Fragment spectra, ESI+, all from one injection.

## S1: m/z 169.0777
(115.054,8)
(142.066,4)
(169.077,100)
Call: [M+H]+ of C11H8N2; best candidate, uncertain: Norharman, c1ccc2c(c1)[nH]c1cnccc12. Retention 2.5 min.
Peak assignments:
  115.054 C9H7+
  142.066 C10H8N+
  169.077 C11H9N2+ precursor
Structure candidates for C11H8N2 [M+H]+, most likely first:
  Norharman, c1ccc2c(c1)[nH]c1cnccc12 (0.63)
  Carboline, c1ccc2c(c1)[nH]c1ncccc12 (0.04)
  not listed (0.33)

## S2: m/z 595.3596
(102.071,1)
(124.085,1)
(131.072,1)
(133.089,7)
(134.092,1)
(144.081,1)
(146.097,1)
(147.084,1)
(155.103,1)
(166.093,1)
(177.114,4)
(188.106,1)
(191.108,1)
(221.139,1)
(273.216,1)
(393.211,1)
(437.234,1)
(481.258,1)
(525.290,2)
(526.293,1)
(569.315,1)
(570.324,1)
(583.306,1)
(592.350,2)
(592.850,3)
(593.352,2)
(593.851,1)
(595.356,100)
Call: Best ion formula, uncertain: C34H52NaO7+. Another ion of the same compound would help confirm this. Retention 6.0 min.

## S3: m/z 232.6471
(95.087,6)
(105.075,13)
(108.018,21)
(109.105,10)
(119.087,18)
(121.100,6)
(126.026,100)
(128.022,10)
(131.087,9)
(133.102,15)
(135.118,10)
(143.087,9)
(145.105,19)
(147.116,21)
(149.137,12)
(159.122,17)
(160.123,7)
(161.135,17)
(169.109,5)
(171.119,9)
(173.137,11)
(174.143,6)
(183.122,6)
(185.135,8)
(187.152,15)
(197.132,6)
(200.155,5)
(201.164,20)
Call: Not annotated. Retention 4.7 min.

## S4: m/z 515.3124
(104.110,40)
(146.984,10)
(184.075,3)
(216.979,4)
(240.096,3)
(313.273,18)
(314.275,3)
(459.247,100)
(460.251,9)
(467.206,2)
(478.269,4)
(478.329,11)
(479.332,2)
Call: Best ion formula, uncertain: C29H48KO5+. Class: Steroids and steroid derivatives. Another ion of the same compound would help confirm this. Retention 5.9 min.
Peak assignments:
  146.984 C6H4KO2+
  313.273 C19H37O3+
  459.247 C25H40KO5+

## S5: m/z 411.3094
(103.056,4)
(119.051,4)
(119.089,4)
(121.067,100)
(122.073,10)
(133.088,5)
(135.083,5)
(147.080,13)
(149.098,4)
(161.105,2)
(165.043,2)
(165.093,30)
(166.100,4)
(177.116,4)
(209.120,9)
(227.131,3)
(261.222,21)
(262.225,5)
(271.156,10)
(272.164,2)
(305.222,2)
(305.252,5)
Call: Likely formula C24H42O5 ([M+H]+, ion C24H43O5+). Some main peaks are unassigned, so the spectrum may be mixed. Retention 6.8 min.

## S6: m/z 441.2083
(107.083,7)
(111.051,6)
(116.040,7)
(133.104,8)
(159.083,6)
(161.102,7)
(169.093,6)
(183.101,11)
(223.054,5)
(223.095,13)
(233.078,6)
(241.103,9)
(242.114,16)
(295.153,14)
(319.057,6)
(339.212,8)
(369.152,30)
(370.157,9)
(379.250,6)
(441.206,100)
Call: Likely formula C20H34O9 ([M+Na]+, ion C20H34NaO9+). A better scan would help confirm this. Retention 4.5 min.
Peak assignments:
  183.101 C10H15O3+
  233.078 C11H14NaO4+
  339.212 C17H32NaO5+
  441.206 C20H34NaO9+ precursor

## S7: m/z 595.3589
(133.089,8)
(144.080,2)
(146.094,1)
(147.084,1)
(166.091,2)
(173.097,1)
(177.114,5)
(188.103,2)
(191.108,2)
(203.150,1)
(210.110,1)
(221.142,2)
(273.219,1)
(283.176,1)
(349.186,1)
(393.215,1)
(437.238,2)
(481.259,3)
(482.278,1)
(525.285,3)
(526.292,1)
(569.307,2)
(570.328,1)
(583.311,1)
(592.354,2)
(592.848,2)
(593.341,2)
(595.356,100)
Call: Ion formula C34H52NaO7+; adduct and structure open. Another ion of the same compound would help confirm this. Retention 6.0 min.

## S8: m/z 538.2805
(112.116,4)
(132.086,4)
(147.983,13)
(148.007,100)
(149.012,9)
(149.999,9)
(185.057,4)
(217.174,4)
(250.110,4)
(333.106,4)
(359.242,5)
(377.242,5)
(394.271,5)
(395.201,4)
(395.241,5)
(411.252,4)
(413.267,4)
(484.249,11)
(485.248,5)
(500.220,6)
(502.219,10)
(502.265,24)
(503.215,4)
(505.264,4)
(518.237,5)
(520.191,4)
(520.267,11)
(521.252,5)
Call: Likely formula C26H45NO7S ([M+Na]+, ion C26H45NNaO7S+). Retention 4.1 min.
Peak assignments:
  147.983 C5H3NNaOS+
  148.007 C4H6NO3S+
  520.267 C26H43NNaO6S+
  521.252 C26H42NaO7S+
Structure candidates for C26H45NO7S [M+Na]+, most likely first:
  taurohyocholic acid, CC(CCC(=O)NCCS(=O)(=O)O)C1CCC2C3C(O)C(O)C4CC(O)CCC4(C)C3CCC12C (0.08)
  CC(CCC(=O)NCCS(=O)(=O)O)C1CCC2C3(O)CCC4CC(O)CCC4(C)C3CC(O)C12C (0.05)
  CC(CCC(=O)NCCS(=O)(=O)O)C1CCC2C3CC(O)C4CC(O)CCC4(C)C3CC(O)C12C (0.04)
  CC(CCC(=O)NCCS(=O)(=O)O)C1CCC2C3C(O)CC4CC(O)CCC4(C)C3C(O)CC12C (0.03)
  not listed (0.80)

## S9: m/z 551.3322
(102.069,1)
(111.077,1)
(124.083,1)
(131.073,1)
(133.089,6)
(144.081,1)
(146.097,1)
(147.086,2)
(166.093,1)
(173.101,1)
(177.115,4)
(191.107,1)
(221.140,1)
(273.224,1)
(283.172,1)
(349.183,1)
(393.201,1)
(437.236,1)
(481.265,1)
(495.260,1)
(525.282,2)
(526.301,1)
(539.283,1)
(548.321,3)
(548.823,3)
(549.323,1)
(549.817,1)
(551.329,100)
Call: Small ions: 146.097 C10H12N+, 144.081 C10H10N+. Retention 6.0 min.

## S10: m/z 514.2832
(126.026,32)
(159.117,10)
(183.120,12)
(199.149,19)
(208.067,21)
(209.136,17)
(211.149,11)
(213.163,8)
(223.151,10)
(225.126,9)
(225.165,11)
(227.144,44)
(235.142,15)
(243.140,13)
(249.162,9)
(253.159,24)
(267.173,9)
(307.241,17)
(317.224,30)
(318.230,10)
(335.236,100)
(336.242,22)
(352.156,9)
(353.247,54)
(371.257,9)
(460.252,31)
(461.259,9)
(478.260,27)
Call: [M+H]+ of C26H43NO7S; best candidate, uncertain: 7-oxo-taurodeoxycholate, CC(CCC(=O)NCCS(=O)(=O)O)C1CCC2C3C(=O)CC4CC(O)CCC4(C)C3CC(O)C12C. Class: Steroids and steroid derivatives. Retention 4.0 min.
Peak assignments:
  159.117 C12H15+
  183.120 C11H19S+
  199.149 C15H19+
  209.136 C13H21S+
  213.163 C16H21+
  223.151 C14H23S+
  225.126 C16H17O+
  227.144 C16H19O+
  243.140 C13H23O2S+
  249.162 C19H21+
  253.159 C18H21O+
  267.173 C19H23O+
  307.241 C23H31+
  317.224 C24H29+
  335.236 C24H31O+
  352.156 C18H26NO4S+
  460.252 C26H38NO4S+
  478.260 C26H40NO5S+
Structure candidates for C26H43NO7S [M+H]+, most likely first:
  7-oxo-taurodeoxycholate, CC(CCC(=O)NCCS(=O)(=O)O)C1CCC2C3C(=O)CC4CC(O)CCC4(C)C3CC(O)C12C (0.52)
  not listed (0.48)

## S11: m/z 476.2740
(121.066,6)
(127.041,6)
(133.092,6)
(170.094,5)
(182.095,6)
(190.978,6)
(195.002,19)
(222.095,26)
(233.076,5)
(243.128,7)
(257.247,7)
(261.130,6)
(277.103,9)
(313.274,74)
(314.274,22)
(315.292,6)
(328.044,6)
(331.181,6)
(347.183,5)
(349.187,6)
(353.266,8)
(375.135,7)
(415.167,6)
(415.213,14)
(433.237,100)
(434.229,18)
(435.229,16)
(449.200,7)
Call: Ion formula C21H44NNaO7P+; adduct and structure open. Class: Glycerophospholipids. Retention 5.9 min.
Peak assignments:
  121.066 C8H9O+
  195.002 C3H9NaO6P+
  257.247 C16H33O2+
  313.274 C19H37O3+
  315.292 C19H39O3+
  353.266 C19H38NaO4+
  434.229 C18H38NNaO7P+

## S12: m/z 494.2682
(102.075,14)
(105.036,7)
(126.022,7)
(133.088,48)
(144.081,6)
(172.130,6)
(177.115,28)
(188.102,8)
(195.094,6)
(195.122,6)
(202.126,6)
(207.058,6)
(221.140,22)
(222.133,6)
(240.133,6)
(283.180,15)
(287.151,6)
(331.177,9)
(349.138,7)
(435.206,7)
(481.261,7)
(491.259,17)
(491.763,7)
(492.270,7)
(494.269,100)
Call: Best ion formula, uncertain: C27H41O6S+. What was isolated is the M+1 isotope of that ion. Retention 3.7 min.

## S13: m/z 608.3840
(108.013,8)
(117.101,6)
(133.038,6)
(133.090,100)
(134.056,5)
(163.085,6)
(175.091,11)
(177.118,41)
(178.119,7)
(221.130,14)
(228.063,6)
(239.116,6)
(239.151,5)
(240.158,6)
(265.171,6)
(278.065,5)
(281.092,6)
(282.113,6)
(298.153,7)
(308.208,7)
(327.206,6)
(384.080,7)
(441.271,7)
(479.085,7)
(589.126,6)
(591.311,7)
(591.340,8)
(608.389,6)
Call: Best ion formula, uncertain: C26H58NO14+. Some main peaks are unassigned, so the spectrum may be mixed. Retention 3.3 min.

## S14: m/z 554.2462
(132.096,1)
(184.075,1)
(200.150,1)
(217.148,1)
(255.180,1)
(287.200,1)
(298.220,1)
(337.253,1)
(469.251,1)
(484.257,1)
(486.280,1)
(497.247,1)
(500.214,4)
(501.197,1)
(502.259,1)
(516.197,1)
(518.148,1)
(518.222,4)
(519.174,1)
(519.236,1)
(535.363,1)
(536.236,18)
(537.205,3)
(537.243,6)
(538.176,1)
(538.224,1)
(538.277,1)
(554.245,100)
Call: Best ion formula, uncertain: C29H36N3O8+. A better scan would help confirm this. Retention 4.3 min.
Peak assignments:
  184.075 C12H10NO+
  501.197 C29H29N2O6+
  536.236 C29H34N3O7+
  554.245 C29H36N3O8+ precursor

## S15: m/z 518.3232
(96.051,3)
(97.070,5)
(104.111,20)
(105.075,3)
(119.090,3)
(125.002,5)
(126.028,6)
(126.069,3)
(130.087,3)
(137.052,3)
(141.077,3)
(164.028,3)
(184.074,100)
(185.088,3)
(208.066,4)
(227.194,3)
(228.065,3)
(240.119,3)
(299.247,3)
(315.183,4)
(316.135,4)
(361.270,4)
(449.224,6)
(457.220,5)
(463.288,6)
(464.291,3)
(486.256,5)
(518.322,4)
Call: Tentatively the lipid LPC 18:3 (C26H48NO7P, [M+H]+). Retention 5.5 min.
Peak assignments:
  361.270 C23H37O3+
  518.322 C26H49NO7P+ precursor

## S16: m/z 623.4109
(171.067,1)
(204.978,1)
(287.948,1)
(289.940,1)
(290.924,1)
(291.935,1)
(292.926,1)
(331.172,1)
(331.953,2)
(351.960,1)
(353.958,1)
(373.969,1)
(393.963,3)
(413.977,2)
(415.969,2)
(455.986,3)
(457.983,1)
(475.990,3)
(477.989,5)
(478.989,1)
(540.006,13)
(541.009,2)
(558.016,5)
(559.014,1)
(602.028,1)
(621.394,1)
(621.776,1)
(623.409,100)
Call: Ion formula C35H59O9+; adduct and structure open. A better scan would help confirm this. Retention 6.9 min.

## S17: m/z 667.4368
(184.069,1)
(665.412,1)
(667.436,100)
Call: Best ion formula, uncertain: C33H65NO10P+. What was isolated is the M+1 isotope of that ion. Retention 6.8 min.

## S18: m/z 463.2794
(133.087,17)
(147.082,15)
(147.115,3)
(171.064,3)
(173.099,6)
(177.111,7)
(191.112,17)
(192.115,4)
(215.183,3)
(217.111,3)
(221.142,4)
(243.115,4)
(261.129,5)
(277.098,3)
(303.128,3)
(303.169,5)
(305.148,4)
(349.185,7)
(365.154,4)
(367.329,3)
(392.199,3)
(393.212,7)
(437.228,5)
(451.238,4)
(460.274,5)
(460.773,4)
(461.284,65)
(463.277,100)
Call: Ion formula C23H44O7P+; adduct and structure open. Another ion of the same compound would help confirm this. Retention 6.1 min.

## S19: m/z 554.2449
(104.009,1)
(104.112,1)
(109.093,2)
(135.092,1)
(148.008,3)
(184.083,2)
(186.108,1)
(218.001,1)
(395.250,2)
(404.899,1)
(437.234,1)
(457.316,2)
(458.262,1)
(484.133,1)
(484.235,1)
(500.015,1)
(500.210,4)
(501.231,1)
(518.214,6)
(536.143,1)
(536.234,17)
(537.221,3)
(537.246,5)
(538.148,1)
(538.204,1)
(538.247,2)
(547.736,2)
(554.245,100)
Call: Best ion formula, uncertain: C29H36N3O8+. A better scan would help confirm this. Retention 4.3 min.
Peak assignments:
  135.092 C8H11N2+
  184.083 C5H14NO6+
  395.250 C28H31N2+
  437.234 C27H33O5+
  484.235 C27H34NO7+
  536.234 C29H34N3O7+
  537.221 C29H33N2O8+
  554.245 C29H36N3O8+ precursor

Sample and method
Source given for the study: animalia
Acquired on: maXis
Preparation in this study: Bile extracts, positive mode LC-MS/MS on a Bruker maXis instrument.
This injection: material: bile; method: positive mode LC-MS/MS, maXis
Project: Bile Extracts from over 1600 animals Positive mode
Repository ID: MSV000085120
